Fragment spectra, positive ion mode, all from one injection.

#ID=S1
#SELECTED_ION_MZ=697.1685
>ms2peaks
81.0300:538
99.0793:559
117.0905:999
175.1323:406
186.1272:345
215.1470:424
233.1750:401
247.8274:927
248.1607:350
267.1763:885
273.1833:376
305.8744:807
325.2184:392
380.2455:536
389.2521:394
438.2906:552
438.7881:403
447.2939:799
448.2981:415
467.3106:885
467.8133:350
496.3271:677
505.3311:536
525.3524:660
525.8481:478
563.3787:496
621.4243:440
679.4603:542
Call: Small ions: 117.0905 C6H13O2+. Elutes at 10.6 min.

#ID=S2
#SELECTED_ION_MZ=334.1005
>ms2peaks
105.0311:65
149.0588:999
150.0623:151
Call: Ranked ion formulas (unconfirmed): C13H17N3NaO6+ 0.17. Elutes at 11.8 min.

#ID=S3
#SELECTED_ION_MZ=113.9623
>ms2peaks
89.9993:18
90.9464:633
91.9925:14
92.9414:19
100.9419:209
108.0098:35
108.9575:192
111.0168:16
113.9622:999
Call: Reads as inorganic or metal-containing ion. Elutes at 11.1 min.

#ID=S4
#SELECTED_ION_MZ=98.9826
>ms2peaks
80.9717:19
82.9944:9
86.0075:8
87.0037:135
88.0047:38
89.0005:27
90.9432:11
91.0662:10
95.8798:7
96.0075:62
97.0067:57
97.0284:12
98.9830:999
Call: Losses from the precursor: H2O to 80.9717. Elutes at 11.1 min.

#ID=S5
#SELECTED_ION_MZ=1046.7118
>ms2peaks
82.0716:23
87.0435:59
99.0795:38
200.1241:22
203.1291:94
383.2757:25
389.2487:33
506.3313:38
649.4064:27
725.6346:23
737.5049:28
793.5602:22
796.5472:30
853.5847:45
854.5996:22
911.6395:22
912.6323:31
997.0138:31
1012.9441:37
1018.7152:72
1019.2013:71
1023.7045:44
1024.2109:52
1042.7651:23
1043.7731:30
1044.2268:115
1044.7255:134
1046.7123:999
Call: Losses from the precursor: CO to 1018.7152. Small ions: 87.0435 C4H7O2+. Elutes at 10.5 min.

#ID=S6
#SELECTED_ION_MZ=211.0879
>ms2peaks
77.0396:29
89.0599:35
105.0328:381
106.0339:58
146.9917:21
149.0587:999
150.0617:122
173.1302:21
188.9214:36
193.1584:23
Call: Ranked ion formulas (unconfirmed): C11H16O2P+ 0.21. Elutes at 11.7 min.

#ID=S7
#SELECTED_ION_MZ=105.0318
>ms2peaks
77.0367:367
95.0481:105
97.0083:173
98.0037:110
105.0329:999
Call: Tentative composition C7H5O+. Elutes at 11.2 min.

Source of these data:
Organism or sample type: Homo sapiens
MS platform: maXis
Material: feces
Dataset: Danone fermentation study
Accession: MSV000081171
